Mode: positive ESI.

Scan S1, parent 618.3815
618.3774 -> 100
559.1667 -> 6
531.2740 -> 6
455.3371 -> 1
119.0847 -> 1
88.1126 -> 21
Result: Small ions: 119.0847 C9H11+, 88.1126 C5H14N+. Formula candidates: C38H52NO6+ 0.09. tR 2.7 min.

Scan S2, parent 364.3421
364.3421 -> 36 = precursor
347.3152 -> 39 = C20H43O4+ loss of NH3
151.0957 -> 100 = C6H15O4+
133.0850 -> 8
89.0603 -> 22
Result: [M+NH4]+ of C20H42O4; probably 2-[2-(2-tetradecoxyethoxy)ethoxy]ethanol, CCCCCCCCCCCCCCOCCOCCOCCO or a near isomer. Class: Organooxygen compounds. (p = 0.72). tR 2.7 min.
Chance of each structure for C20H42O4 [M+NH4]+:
  0.72 2-[2-(2-tetradecoxyethoxy)ethoxy]ethanol, CCCCCCCCCCCCCCOCCOCCOCCO
  0.28 something else

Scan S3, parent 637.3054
637.3058 -> 100 = precursor
581.2441 -> 71 = C29H43O8P2+ loss of C4H8
525.1812 -> 24 = C25H35O8P2+
469.1184 -> 5 = C21H27O8P2+
393.0868 -> 8 = C15H23O8P2+
337.0244 -> 7
Result: Best ion formula, uncertain: C33H51O8P2+. Another ion of the same compound would help confirm this. (p = 0.76). tR 2.7 min.

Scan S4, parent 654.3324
654.3323 -> 12 = precursor
637.3060 -> 100 = C33H51O8P2+ loss of NH3
581.2431 -> 26 = C29H43O8P2+ loss of C4H11N
525.1805 -> 11 = C25H35O8P2+
393.0875 -> 4 = C15H23O8P2+
Result: Tentatively CC(C)(C)c1ccc(OP2(=O)OCC3(CO2)COP(=O)(Oc2ccc(C(C)(C)C)cc2C(C)(C)C)OC3)c(C(C)(C)C)c1 (C33H50O8P2, [M+NH4]+). (p = 0.63). tR 2.7 min.
Chance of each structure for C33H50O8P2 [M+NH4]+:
  0.63 CC(C)(C)c1ccc(OP2(=O)OCC3(CO2)COP(=O)(Oc2ccc(C(C)(C)C)cc2C(C)(C)C)OC3)c(C(C)(C)C)c1
  0.37 something else

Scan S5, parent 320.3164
320.3154 -> 41 = precursor
303.2891 -> 82 = C18H39O3+ loss of NH3
107.0701 -> 100 = C4H11O3+
89.0595 -> 33
Result: Tentatively 2-(2-tetradecoxyethoxy)ethanol, CCCCCCCCCCCCCCOCCOCCO or a related isomer (C18H38O3, [M+NH4]+). (p = 0.62). tR 2.8 min.
Chance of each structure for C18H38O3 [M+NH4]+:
  0.62 2-(2-tetradecoxyethoxy)ethanol, CCCCCCCCCCCCCCOCCOCCO
  0.38 something else

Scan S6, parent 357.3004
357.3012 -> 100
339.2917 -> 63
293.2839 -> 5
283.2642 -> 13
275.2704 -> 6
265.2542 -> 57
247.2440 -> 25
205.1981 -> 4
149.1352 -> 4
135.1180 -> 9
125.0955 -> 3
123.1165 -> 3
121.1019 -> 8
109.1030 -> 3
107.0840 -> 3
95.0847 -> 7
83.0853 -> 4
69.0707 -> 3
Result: The ion is C21H41O4+. This scan alone may not settle the call. tR 2.9 min.

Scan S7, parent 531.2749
531.2754 -> 100 = precursor
411.1813 -> 10 = C24H27O6+
397.2022 -> 14 = C24H29O5+
307.1180 -> 7 = C16H19O6+
263.1283 -> 11 = C15H19O4+
243.1009 -> 3 = C15H15O3+
235.1478 -> 3 = C18H19+
133.0647 -> 12 = C9H9O+
119.0853 -> 52 = C9H11+
Result: Best ion formula, uncertain: C33H39O6+. Another ion of the same compound would help confirm this. (p = 0.78). tR 2.9 min.

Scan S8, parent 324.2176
324.2179 -> 100 = precursor
307.2774 -> 4
307.2229 -> 4
289.1727 -> 3
289.1647 -> 2
279.1514 -> 24
279.1040 -> 3
241.0965 -> 4
223.1022 -> 5
205.0824 -> 16
181.0964 -> 3
149.0221 -> 48 = C8H5O3+
97.0684 -> 4
Result: The ion is C18H30NO4+. This scan alone may not settle the call. (p = 0.93). tR 2.9 min.

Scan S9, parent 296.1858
279.1596 -> 15 = C16H23O4+ loss of NH3
205.0856 -> 14
149.0228 -> 100 = C8H5O3+
Result: Tentatively Dibutyl phthalate, CCCCOC(=O)c1ccccc1C(=O)OCCCC or a related isomer (C16H22O4, [M+NH4]+). (p = 0.53). tR 3.0 min.
Chance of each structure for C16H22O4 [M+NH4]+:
  0.53 Dibutyl phthalate, CCCCOC(=O)c1ccccc1C(=O)OCCCC
  0.03 Diisobutyl phthalate, CC(C)COC(=O)c1ccccc1C(=O)OCC(C)C
  0.44 something else

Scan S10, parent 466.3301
466.3280 -> 100 = precursor
449.3828 -> 10
449.1397 -> 1
448.3220 -> 13
431.3537 -> 1
431.0955 -> 1
431.0847 -> 1
413.3275 -> 1
392.3001 -> 2
392.2802 -> 2
312.3251 -> 12 = C20H42NO+
294.3145 -> 21 = C20H40N+
267.1846 -> 3
253.1609 -> 1
239.1472 -> 9
177.1105 -> 1
133.0857 -> 3
89.0604 -> 3
Result: Probably LPE O-18:1, C23H48NO6P, as [M+H]+. This scan alone may not settle the call. (p = 0.79). tR 3.0 min.

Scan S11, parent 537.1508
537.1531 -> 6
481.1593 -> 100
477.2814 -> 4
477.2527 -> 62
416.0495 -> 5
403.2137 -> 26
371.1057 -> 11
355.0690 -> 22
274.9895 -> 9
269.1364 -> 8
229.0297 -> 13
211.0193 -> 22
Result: Reads as siloxane background ion. This scan alone may not settle the call. (p = 0.93). tR 3.0 min.

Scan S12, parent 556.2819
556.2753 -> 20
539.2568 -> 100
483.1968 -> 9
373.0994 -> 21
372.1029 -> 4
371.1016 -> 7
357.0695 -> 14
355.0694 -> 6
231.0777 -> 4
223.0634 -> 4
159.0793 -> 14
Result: Formula candidates: C30H42N3O5S+ 0.08. tR 3.0 min.

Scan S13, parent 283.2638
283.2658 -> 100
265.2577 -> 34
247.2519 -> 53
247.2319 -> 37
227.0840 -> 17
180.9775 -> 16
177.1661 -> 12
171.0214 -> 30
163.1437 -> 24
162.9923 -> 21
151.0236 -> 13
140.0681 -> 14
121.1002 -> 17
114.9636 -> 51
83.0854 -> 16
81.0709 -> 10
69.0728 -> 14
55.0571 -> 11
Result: Small ions: 83.0854 C6H11+. tR 3.0 min.

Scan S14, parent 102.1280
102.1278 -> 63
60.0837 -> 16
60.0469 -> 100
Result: Best ion formula, uncertain: C6H16N+. tR 3.1 min.

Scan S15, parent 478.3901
478.3872 -> 94 = precursor
461.3543 -> 13
443.3412 -> 5
443.2550 -> 6
419.3217 -> 4
167.9925 -> 4
88.1127 -> 100 = C5H14N+
Result: The ion is C29H52NO4+. This scan alone may not settle the call. (p = 0.95). tR 3.1 min.

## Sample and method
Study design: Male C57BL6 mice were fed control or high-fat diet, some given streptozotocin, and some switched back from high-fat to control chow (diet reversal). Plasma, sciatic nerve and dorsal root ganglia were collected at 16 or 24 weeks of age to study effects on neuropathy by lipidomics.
Run type: pooled QC
Study: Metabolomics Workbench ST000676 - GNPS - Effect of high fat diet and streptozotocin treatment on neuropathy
